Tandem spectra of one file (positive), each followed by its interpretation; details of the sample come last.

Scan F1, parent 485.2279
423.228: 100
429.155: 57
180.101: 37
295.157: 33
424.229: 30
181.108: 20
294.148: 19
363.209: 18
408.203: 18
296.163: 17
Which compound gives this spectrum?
Tentative formulas, best first: C26H33N2O7+, score 0.28; C23H37N2O7S+, score 0.09. RT 3.0 min.

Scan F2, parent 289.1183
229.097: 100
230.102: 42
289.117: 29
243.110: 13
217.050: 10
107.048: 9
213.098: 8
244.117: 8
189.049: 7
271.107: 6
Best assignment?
C15H17N2O4+; most likely C15H16N2O4 as [M+H]+. No structure assigned. Confidence 0.74. RT 3.0 min.

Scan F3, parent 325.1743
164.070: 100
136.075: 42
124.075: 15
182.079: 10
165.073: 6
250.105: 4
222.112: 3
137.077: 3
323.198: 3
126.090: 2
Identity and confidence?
Ion formula probably C16H25N2O5+. This spectrum alone may not be enough to confirm it. Confidence 0.69. RT 3.1 min.

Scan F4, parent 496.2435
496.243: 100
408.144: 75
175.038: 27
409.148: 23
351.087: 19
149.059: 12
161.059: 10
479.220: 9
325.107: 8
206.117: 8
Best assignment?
C27H34N3O6+; most likely C27H33N3O6 as [M+H]+. No structure assigned. Confidence 0.76. RT 3.1 min.
Candidates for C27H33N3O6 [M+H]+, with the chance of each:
COc1ccc2cc1Oc1cc(cc(OC)c1O)C=CC(=O)NCCCCNCCCNC(=O)C=C2 0.07
COc1cc2cc(OC)c1C=CC(=O)NCCCCNCCCNC(=O)C=Cc1ccc(O)c(c1)O2 0.04
COc1cc2ccc1Oc1cc(cc(OC)c1O)C=CC(=O)NCCCCNCCCNC(=O)C=C2 (in silico) 0.04
something else 0.85

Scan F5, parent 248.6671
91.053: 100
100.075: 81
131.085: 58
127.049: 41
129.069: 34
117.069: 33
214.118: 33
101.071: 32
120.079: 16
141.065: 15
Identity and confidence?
Unassigned. RT 3.2 min.

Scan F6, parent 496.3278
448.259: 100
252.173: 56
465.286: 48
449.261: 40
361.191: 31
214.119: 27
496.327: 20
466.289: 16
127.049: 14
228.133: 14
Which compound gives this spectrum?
Ion formula probably C28H42N5O3+. Confidence 0.89. RT 3.2 min.

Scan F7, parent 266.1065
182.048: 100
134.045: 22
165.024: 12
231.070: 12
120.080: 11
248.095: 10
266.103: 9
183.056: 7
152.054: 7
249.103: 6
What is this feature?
Likely CSc1nc(NCC=C(C)CO)c2[nH]cnc2n1 (C11H15N5OS, [M+H]+). Confidence 0.71. RT 3.3 min.
Candidates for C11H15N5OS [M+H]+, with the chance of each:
CSc1nc(NCC=C(C)CO)c2[nH]cnc2n1 0.71
something else 0.29

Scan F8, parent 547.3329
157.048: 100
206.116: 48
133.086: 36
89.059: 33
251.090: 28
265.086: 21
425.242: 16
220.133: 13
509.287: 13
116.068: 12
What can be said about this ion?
Likely dodecaethylene glycol, OCCOCCOCCOCCOCCOCCOCCOCCOCCOCCOCCOCCO (C24H50O13, [M+H]+). A better scan would help confirm this. Confidence 0.75. RT 3.3 min.
Candidates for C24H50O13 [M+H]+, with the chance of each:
dodecaethylene glycol, OCCOCCOCCOCCOCCOCCOCCOCCOCCOCCOCCOCCO 0.75
OCCOCCOCCOCCOCCOCCCCOCCOCCOCCOCCOCCOO 0.04
something else 0.21

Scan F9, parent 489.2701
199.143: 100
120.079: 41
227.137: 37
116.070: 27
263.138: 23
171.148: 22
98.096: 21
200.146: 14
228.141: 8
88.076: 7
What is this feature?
Ion formula probably C25H37N4O6+. Confidence 0.54. RT 3.3 min.

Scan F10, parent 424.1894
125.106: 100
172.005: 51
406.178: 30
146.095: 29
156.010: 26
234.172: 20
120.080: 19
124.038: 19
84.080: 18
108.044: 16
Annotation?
C20H30N3O5S+; most likely C20H29N3O5S as [M+H]+. No structure assigned. Confidence 0.72. RT 3.3 min.

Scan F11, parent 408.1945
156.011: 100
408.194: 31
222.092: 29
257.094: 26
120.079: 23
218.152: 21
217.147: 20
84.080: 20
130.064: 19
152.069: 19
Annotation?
C20H30N3O4S+; most likely C20H29N3O4S as [M+H]+. No structure assigned. Likely class: Benzene and substituted derivatives. Confidence 0.76. RT 3.3 min.
Candidates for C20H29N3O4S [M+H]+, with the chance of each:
CC(C)(O)CN(CC(O)C(N)Cc1ccccc1)S(=O)(=O)c1ccc(N)cc1 0.23
CC(CO)CN(CC(O)C(N)Cc1ccccc1)S(=O)(=O)c1ccc(N)cc1 (in silico) 0.08
something else 0.69

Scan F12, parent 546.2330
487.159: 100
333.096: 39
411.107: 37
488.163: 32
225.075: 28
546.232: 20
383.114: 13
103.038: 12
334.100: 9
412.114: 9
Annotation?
Losses from the precursor: C3H9N to 487.159. By mass alone: 103.038 C4H7O3+. RT 3.4 min.

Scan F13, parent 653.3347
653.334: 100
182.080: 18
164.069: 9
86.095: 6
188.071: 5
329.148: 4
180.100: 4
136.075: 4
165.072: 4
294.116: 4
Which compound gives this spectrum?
By mass alone: 86.095 C5H12N+. Commonly read as 86.095 (leucine or isoleucine immonium), though other structures fit. RT 3.4 min.

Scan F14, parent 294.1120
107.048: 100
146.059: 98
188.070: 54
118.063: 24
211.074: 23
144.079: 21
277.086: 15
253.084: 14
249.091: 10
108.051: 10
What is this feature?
Ion formula probably C18H16NO3+. Confidence 0.57. RT 3.4 min.

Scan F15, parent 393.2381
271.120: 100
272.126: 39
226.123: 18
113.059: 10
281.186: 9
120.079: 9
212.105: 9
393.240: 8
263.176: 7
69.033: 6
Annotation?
Ion formula probably C21H33N2O5+. A better scan would help confirm this. Much of the strong signal is not assigned to this ion. RT 3.4 min.

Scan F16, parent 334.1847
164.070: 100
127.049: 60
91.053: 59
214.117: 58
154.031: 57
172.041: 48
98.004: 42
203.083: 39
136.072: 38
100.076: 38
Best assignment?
Ion formula probably C15H28NO7+. This spectrum alone may not be enough to confirm it. Confidence 0.51. RT 3.5 min.

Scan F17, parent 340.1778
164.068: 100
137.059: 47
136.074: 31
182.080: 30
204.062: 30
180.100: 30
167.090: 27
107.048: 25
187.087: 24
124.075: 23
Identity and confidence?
Ion formula probably C14H30NO6S+. A better scan would help confirm this. Confidence 0.74. RT 3.5 min.

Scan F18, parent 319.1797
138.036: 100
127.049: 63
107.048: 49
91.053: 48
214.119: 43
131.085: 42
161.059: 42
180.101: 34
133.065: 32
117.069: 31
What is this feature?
By mass alone: 131.085 C10H11+. RT 3.5 min.

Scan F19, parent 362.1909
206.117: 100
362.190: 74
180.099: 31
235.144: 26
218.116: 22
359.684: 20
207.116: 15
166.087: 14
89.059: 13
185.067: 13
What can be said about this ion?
By mass alone: 89.059 C4H9O2+. RT 3.5 min.

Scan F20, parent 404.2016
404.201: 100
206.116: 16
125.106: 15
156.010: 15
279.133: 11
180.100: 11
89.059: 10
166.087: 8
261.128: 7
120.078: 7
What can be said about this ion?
Ion formula probably C20H31NNaO6+. Another ion of the same compound would help confirm this. Confidence 0.77. RT 3.6 min.

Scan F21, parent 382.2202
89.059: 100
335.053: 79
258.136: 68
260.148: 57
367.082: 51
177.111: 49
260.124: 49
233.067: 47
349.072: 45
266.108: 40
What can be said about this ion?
Ion formula probably C20H32NO6+. A better scan would help confirm this. RT 3.6 min.

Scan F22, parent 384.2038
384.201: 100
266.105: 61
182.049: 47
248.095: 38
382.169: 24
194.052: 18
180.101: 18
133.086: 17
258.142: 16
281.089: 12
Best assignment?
Ion formula probably C23H27N3NaO+. A better scan would help confirm this. RT 3.6 min.

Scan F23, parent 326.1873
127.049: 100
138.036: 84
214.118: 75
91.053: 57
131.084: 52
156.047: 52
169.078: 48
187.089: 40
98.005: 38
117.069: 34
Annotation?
No annotation. RT 3.6 min.

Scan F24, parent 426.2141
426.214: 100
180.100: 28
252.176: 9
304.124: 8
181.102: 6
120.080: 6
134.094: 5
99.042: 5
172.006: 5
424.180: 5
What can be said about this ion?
Ion formula probably C22H28N5O4+. A better scan would help confirm this. Confidence 0.76. RT 3.6 min.

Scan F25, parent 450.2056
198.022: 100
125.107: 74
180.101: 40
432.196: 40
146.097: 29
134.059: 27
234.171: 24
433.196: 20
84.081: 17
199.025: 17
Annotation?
C22H32N3O5S+; most likely C22H31N3O5S as [M+H]+. No structure assigned. A better scan would help confirm this. Confidence 0.72. RT 3.6 min.
Candidates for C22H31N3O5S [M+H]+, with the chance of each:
CC(=O)Nc1ccc(S(=O)(=O)N(CC(O)C(N)Cc2ccccc2)CC(C)(C)O)cc1 (in silico) 0.10
CC(=O)Nc1ccc(S(=O)(=O)N(CC(C)CO)CC(O)C(N)Cc2ccccc2)cc1 (in silico) 0.03
something else 0.87

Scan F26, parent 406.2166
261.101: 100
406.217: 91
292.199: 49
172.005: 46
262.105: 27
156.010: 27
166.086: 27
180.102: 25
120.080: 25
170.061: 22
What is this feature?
By mass alone: 120.080 C8H10N+. Commonly read as 120.080 (phenylalanine immonium), though other structures fit. RT 3.7 min.

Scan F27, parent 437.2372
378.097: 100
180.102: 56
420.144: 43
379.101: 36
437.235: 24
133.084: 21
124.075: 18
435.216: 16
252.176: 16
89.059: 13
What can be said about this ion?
By mass alone: 89.059 C4H9O2+. RT 3.7 min.

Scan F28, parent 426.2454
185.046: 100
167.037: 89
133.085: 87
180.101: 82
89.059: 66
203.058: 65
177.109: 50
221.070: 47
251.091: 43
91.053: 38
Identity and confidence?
By mass alone: 89.059 C4H9O2+. Commonly read as 89.059 (polyethylene glycol unit), though other structures fit. RT 3.7 min.

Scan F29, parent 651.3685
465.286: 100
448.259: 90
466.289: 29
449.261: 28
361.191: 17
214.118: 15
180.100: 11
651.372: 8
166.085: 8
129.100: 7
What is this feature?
[M+H]+ of C35H50N6O4S; a weak lead is CN(Cc1csc(C(C)(C)O)n1)C(=O)NC(CCN1CCOCC1)C(=O)NC(CCC(N)Cc1ccccc1)Cc1ccccc1 or something close to it. Confidence 0.52. RT 3.7 min.
Candidates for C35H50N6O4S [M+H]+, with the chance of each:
CC(CO)c1nc(CN(C)C(=O)NC(CCN2CCOCC2)C(=O)NC(CCC(N)Cc2ccccc2)Cc2ccccc2)cs1 0.27
CN(Cc1csc(C(C)(C)O)n1)C(=O)NC(CCN1CCOCC1)C(=O)NC(CCC(N)Cc1ccccc1)Cc1ccccc1 0.07
something else 0.66

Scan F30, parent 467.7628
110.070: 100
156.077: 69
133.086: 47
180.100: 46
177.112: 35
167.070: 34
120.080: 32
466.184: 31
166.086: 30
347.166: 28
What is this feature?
By mass alone: 120.080 C8H10N+. Commonly read as 120.080 (phenylalanine immonium), though other structures fit. RT 3.8 min.

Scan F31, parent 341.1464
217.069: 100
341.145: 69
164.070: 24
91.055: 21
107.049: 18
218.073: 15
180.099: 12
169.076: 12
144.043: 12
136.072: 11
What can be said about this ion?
C17H22N2NaO4+; most likely C17H22N2O4 as [M+Na]+. No structure assigned. Another ion of the same compound would help confirm this. Confidence 0.81. RT 3.8 min.

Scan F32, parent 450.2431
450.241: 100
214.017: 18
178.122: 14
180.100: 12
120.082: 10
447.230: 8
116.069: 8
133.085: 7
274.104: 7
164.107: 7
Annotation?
By mass alone: 116.069 C5H10NO2+. RT 3.8 min.

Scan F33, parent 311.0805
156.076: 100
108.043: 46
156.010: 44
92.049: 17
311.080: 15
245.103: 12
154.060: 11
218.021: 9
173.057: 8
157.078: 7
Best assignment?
Likely Sulfadimethoxine, COc1cc(NS(=O)(=O)c2ccc(N)cc2)nc(OC)n1 (C12H14N4O4S, [M+H]+). Likely class: Benzene and substituted derivatives. Confidence 0.79. RT 3.8 min.
Candidates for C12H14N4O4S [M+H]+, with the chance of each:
Sulfadimethoxine, COc1cc(NS(=O)(=O)c2ccc(N)cc2)nc(OC)n1 0.79
sulphamoprine, COc1cc(OC)nc(NS(=O)(=O)c2ccc(N)cc2)n1 0.09
Sulfadoxine, COc1ncnc(NS(=O)(=O)c2ccc(N)cc2)c1OC 0.05
something else 0.07

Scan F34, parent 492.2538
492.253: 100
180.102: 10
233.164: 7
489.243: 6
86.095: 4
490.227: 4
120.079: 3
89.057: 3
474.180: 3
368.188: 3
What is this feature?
By mass alone: 86.095 C5H12N+. Commonly read as 86.095 (leucine or isoleucine immonium), though other structures fit. RT 3.8 min.

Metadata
Organism: Homo sapiens
Acquired on: maXis
Preparation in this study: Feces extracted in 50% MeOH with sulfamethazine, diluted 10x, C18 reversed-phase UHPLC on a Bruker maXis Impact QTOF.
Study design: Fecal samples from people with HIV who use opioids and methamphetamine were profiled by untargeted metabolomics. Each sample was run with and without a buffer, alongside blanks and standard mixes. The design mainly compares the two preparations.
Run details: material: feces; method: C18 RP-UHPLC, Bruker maXis Impact; treatment: no buffer; extract: 50% methanol; clinical group: HIV infection with opioid and methamphetamine addiction
Study: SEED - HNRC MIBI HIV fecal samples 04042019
